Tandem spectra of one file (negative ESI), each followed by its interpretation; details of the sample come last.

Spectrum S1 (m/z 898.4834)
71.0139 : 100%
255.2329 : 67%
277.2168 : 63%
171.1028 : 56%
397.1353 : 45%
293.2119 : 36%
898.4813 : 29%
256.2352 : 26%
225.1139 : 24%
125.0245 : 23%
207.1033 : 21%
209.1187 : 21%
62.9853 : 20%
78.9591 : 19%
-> Small ions: 171.1028 C9H15O3-, 125.0245 C6H5O3-, 71.0139 C3H3O2-. Formula: undetermined. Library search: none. Collision energy 27.5.

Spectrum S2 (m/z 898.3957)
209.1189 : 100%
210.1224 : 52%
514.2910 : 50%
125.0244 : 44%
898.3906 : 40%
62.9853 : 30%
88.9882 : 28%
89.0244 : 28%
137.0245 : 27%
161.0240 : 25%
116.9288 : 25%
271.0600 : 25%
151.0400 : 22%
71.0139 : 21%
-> Small ions: 125.0244 C6H5O3-, 89.0244 C3H5O3-, 71.0139 C3H3O2-. Commonly read as 89.0244 (lactate), though other structures fit. Formula: undetermined. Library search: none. Collision energy 27.5.

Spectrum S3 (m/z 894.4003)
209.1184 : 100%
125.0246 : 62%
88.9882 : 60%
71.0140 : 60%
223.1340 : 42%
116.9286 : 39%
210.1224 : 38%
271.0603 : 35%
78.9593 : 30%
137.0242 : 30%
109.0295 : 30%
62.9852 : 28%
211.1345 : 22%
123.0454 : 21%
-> Small ions: 125.0246 C6H5O3-, 123.0454 C7H7O2-, 109.0295 C6H5O2-, 71.0140 C3H3O2-. Formula: undetermined. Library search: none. Collision energy 27.5.

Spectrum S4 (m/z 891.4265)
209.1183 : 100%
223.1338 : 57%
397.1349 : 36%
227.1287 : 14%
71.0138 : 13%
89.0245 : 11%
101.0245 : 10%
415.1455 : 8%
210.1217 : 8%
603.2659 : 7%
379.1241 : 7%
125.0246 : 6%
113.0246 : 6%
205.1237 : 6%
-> Small ions: 125.0246 C6H5O3-, 113.0246 C5H5O3-, 101.0245 C4H5O3-, 89.0245 C3H5O3-, 71.0138 C3H3O2-. Formula: undetermined. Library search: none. Collision energy 27.5.

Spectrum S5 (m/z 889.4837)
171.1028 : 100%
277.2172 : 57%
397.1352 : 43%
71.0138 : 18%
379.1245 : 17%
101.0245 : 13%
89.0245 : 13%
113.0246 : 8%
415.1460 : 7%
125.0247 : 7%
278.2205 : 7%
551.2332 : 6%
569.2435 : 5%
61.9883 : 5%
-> Tentative composition C44H73O18-. Confidence 0.64. Collision energy 27.5.
Peaks: m/z 569.2435 C24H41O15- | m/z 551.2332 C24H39O14- | m/z 415.1460 C15H27O13- | m/z 397.1352 C15H25O12- | m/z 379.1245 C15H23O11- | m/z 277.2172 C18H29O2- | m/z 171.1028 C9H15O3- | m/z 125.0247 C6H5O3- | m/z 113.0246 C5H5O3- | m/z 101.0245 C4H5O3- | m/z 89.0245 C3H5O3- | m/z 71.0138 C3H3O2-

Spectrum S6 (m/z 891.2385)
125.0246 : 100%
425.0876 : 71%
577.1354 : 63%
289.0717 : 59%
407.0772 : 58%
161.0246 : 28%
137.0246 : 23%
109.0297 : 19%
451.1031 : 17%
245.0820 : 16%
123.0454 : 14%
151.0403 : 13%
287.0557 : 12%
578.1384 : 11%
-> Small ions: 125.0246 C6H5O3-, 123.0454 C7H7O2-, 109.0297 C6H5O2-. Formula: undetermined. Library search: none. Collision energy 27.5.

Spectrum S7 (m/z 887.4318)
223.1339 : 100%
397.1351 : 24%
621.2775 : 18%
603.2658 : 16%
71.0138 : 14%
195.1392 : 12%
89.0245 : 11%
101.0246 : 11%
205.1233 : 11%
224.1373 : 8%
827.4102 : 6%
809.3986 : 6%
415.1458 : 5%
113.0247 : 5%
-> Tentative composition C43H67O19-. Confidence 0.85. Collision energy 27.5.
Peaks: m/z 827.4102 C41H63O17- | m/z 809.3986 C41H61O16- | m/z 621.2775 C28H45O15- | m/z 603.2658 C28H43O14- | m/z 415.1458 C15H27O13- | m/z 397.1351 C15H25O12- | m/z 223.1339 C13H19O3- | m/z 205.1233 C13H17O2- | m/z 195.1392 C12H19O2- | m/z 113.0247 C5H5O3- | m/z 101.0246 C4H5O3- | m/z 89.0245 C3H5O3- | m/z 71.0138 C3H3O2-

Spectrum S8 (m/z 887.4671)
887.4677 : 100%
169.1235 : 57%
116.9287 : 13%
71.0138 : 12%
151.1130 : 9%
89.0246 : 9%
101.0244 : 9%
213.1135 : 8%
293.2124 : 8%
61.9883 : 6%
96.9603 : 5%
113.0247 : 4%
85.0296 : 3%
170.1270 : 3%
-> Tentative composition C44H71O18-. Confidence 0.65. Collision energy 27.5.
Peaks: m/z 887.4677 C44H71O18- precursor | m/z 293.2124 C18H29O3- | m/z 213.1135 C11H17O4- | m/z 169.1235 C10H17O2- | m/z 151.1130 C10H15O- | m/z 113.0247 C5H5O3- | m/z 101.0244 C4H5O3- | m/z 89.0246 C3H5O3- | m/z 85.0296 C4H5O2- | m/z 71.0138 C3H3O2-

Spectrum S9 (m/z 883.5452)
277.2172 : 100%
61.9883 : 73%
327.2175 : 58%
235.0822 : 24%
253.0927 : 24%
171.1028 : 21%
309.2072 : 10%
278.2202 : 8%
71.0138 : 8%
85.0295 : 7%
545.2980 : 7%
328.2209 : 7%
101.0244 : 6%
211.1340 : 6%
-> Small ions: 171.1028 C9H15O3-, 101.0244 C4H5O3-, 85.0295 C4H5O2-, 71.0138 C3H3O2-. Formula: undetermined. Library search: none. Collision energy 27.5.

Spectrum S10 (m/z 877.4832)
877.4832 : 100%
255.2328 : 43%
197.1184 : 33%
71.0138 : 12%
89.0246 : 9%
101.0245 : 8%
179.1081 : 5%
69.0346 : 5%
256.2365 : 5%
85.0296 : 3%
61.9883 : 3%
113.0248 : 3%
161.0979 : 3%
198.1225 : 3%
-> Tentative composition C43H73O18-. Confidence 0.59. Collision energy 27.5.
Peaks: m/z 877.4832 C43H73O18- precursor | m/z 255.2328 C16H31O2- | m/z 197.1184 C11H17O3- | m/z 179.1081 C11H15O2- | m/z 161.0979 C11H13O- | m/z 113.0248 C5H5O3- | m/z 101.0245 C4H5O3- | m/z 89.0246 C3H5O3- | m/z 85.0296 C4H5O2- | m/z 71.0138 C3H3O2- | m/z 69.0346 C4H5O-

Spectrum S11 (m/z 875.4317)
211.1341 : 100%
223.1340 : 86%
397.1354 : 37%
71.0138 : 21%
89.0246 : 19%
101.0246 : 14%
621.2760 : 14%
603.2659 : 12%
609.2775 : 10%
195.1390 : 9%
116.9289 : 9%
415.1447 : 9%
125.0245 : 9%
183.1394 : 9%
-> Tentative composition C42H67O19-. Confidence 0.63. Collision energy 27.5.
Peaks: m/z 621.2760 C28H45O15- | m/z 609.2775 C27H45O15- | m/z 603.2659 C28H43O14- | m/z 415.1447 C15H27O13- | m/z 397.1354 C15H25O12- | m/z 223.1340 C13H19O3- | m/z 211.1341 C12H19O3- | m/z 195.1390 C12H19O2- | m/z 183.1394 C11H19O2- | m/z 125.0245 C6H5O3- | m/z 101.0246 C4H5O3- | m/z 89.0246 C3H5O3- | m/z 71.0138 C3H3O2-

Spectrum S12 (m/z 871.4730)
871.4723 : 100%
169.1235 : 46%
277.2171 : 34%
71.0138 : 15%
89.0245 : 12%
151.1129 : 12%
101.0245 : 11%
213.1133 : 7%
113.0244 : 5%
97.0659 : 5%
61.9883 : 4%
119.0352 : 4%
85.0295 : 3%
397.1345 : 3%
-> Small ions: 169.1235 C10H17O2-, 151.1129 C10H15O-, 119.0352 C4H7O4-, 113.0244 C5H5O3-, 101.0245 C4H5O3-, 97.0659 C6H9O-, 89.0245 C3H5O3-, 85.0295 C4H5O2-, 71.0138 C3H3O2-. Commonly read as 89.0245 (lactate), though other structures fit. Formula: undetermined. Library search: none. Collision energy 27.5.

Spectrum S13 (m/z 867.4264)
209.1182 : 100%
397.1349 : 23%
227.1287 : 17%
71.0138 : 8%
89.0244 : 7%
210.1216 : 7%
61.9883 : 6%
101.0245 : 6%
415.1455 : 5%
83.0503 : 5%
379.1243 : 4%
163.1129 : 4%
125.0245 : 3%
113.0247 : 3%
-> Small ions: 101.0245 C4H5O3-, 89.0244 C3H5O3-, 83.0503 C5H7O-, 71.0138 C3H3O2-. Formula: undetermined. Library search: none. Collision energy 27.5.

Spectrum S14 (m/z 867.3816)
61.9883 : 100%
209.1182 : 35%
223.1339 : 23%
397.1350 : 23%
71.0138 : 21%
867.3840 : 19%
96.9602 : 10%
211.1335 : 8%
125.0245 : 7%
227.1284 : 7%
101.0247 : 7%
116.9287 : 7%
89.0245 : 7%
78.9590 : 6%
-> Small ions: 125.0245 C6H5O3-, 101.0247 C4H5O3-, 89.0245 C3H5O3-, 71.0138 C3H3O2-. Formula: undetermined. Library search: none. Collision energy 27.5.

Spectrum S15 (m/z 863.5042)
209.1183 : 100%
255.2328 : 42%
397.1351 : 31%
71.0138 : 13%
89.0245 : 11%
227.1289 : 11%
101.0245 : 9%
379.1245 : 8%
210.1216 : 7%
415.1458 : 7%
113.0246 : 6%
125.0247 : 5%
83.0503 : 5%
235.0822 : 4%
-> Tentative composition C43H75O17-. Confidence 0.62. Collision energy 27.5.
Peaks: m/z 415.1458 C15H27O13- | m/z 397.1351 C15H25O12- | m/z 379.1245 C15H23O11- | m/z 255.2328 C16H31O2- | m/z 235.0822 C9H15O7- | m/z 227.1289 C12H19O4- | m/z 209.1183 C12H17O3- | m/z 125.0247 C6H5O3- | m/z 113.0246 C5H5O3- | m/z 101.0245 C4H5O3- | m/z 89.0245 C3H5O3- | m/z 83.0503 C5H7O- | m/z 71.0138 C3H3O2-

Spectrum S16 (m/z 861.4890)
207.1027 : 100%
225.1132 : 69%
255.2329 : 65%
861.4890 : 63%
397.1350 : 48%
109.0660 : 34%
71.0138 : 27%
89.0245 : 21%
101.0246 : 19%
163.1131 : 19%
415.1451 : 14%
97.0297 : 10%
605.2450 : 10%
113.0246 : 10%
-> C43H73O17-; most likely C43H74O17 as [M-H]-. No structure assigned. Confidence 0.77. Collision energy 27.5.
Peaks: m/z 861.4890 C43H73O17- precursor | m/z 605.2450 C27H41O15- | m/z 415.1451 C15H27O13- | m/z 397.1350 C15H25O12- | m/z 255.2329 C16H31O2- | m/z 225.1132 C12H17O4- | m/z 207.1027 C12H15O3- | m/z 163.1131 C11H15O- | m/z 113.0246 C5H5O3- | m/z 109.0660 C7H9O- | m/z 101.0246 C4H5O3- | m/z 97.0297 C5H5O2- | m/z 89.0245 C3H5O3- | m/z 71.0138 C3H3O2-

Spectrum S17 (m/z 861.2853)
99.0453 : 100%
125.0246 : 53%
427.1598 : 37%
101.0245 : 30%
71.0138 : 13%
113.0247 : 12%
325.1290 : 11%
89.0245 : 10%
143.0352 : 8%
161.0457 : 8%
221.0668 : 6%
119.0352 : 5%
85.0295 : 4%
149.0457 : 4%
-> Small ions: 161.0457 C6H9O5-, 143.0352 C6H7O4-, 125.0246 C6H5O3-, 119.0352 C4H7O4-, 113.0247 C5H5O3-, 101.0245 C4H5O3-, 99.0453 C5H7O2-, 89.0245 C3H5O3-, 71.0138 C3H3O2-. Formula: undetermined. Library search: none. Collision energy 27.5.

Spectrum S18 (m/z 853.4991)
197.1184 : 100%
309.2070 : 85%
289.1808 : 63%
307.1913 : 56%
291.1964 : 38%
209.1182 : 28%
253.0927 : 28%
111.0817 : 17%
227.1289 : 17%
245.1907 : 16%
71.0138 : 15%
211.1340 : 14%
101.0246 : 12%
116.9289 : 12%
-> Small ions: 111.0817 C7H11O-, 101.0246 C4H5O3-, 71.0138 C3H3O2-. Formula: undetermined. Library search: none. Collision energy 27.5.

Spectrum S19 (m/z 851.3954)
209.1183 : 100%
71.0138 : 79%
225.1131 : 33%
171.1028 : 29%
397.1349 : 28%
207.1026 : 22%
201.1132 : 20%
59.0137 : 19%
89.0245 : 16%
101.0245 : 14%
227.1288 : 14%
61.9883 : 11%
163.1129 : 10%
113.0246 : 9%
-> Small ions: 171.1028 C9H15O3-, 163.1129 C11H15O-, 113.0246 C5H5O3-, 101.0245 C4H5O3-, 89.0245 C3H5O3-, 71.0138 C3H3O2-, 59.0137 C2H3O2-. Commonly read as 89.0245 (lactate), though other structures fit. Formula: undetermined. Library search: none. Collision energy 27.5.

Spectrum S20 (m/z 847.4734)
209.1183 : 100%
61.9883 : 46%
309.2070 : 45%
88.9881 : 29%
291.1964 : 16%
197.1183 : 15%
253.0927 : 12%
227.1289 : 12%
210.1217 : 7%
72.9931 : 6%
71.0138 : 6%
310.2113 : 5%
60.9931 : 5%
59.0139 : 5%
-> Tentative composition C42H71O17-. Confidence 0.76. Collision energy 27.5.
Peaks: m/z 309.2070 C18H29O4- | m/z 291.1964 C18H27O3- | m/z 253.0927 C9H17O8- | m/z 227.1289 C12H19O4- | m/z 209.1183 C12H17O3- | m/z 197.1183 C11H17O3- | m/z 88.9881 C2HO4- | m/z 72.9931 C2HO3- | m/z 71.0138 C3H3O2- | m/z 60.9931 CHO3- | m/z 59.0139 C2H3O2-

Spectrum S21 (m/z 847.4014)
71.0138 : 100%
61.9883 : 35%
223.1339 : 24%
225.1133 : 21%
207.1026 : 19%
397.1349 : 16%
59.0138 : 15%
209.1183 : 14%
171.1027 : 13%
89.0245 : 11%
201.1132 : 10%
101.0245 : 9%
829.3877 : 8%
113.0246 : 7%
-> Small ions: 171.1027 C9H15O3-, 113.0246 C5H5O3-, 101.0245 C4H5O3-, 89.0245 C3H5O3-, 71.0138 C3H3O2-, 59.0138 C2H3O2-. Formula: undetermined. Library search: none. Collision energy 27.5.

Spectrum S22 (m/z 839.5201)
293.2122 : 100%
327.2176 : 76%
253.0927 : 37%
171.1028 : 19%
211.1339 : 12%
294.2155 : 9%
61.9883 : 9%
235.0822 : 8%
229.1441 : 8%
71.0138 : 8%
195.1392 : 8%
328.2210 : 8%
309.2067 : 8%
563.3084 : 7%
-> Small ions: 171.1028 C9H15O3-, 71.0138 C3H3O2-. Formula: undetermined. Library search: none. Collision energy 27.5.

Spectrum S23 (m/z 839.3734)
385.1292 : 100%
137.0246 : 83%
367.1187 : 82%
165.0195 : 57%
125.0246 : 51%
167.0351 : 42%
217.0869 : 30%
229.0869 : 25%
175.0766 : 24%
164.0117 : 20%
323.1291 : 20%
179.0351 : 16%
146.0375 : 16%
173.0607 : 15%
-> Small ions: 125.0246 C6H5O3-. Formula: undetermined. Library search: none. Collision energy 27.5.

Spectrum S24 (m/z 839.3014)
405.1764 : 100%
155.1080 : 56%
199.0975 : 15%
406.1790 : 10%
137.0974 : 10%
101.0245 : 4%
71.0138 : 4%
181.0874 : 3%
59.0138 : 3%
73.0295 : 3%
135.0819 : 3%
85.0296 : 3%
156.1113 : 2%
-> Small ions: 155.1080 C9H15O2-, 137.0974 C9H13O-. Formula: undetermined. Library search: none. Collision energy 27.5.

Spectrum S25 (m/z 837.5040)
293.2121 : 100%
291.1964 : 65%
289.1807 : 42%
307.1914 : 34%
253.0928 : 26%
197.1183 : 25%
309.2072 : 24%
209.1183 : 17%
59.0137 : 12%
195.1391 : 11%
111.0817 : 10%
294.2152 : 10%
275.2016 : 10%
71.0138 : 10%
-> Small ions: 111.0817 C7H11O-, 71.0138 C3H3O2-, 59.0137 C2H3O2-. Formula: undetermined. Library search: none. Collision energy 27.5.

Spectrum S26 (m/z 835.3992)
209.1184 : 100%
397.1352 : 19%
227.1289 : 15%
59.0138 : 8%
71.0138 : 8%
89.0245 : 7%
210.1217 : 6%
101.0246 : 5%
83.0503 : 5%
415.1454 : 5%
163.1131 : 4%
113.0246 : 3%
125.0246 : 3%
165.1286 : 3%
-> Small ions: 101.0246 C4H5O3-, 89.0245 C3H5O3-, 83.0503 C5H7O-, 71.0138 C3H3O2-, 59.0138 C2H3O2-. Formula: undetermined. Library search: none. Collision energy 27.5.

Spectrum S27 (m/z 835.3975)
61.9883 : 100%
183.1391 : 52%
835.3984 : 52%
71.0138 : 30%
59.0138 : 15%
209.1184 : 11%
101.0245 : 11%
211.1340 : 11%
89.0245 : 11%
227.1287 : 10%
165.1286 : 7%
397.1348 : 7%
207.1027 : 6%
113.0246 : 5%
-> Small ions: 165.1286 C11H17O-, 113.0246 C5H5O3-, 101.0245 C4H5O3-, 89.0245 C3H5O3-, 71.0138 C3H3O2-, 59.0138 C2H3O2-. Formula: undetermined. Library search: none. Collision energy 27.5.

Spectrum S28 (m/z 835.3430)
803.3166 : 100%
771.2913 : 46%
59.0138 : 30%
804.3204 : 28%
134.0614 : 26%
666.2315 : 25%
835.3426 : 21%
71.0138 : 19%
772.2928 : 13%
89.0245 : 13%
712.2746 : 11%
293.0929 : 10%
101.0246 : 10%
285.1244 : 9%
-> Tentative composition C42H51N4O14-. Confidence 0.81. Collision energy 27.5.
Peaks: m/z 835.3426 C42H51N4O14- precursor | m/z 803.3166 C41H47N4O13- | m/z 771.2913 C40H43N4O12- | m/z 666.2315 C33H36N3O12- | m/z 293.0929 C17H13N2O3- | m/z 285.1244 C16H17N2O3- | m/z 134.0614 C8H8NO- | m/z 101.0246 C4H5O3- | m/z 89.0245 C3H5O3- | m/z 71.0138 C3H3O2- | m/z 59.0138 C2H3O2-

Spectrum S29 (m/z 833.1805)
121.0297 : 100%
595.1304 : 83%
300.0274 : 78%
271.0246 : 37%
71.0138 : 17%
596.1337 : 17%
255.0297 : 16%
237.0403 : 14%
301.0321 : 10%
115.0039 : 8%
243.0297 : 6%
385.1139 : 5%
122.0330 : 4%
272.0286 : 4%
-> Small ions: 115.0039 C4H3O4-, 71.0138 C3H3O2-. Formula: undetermined. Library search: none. Collision energy 27.5.
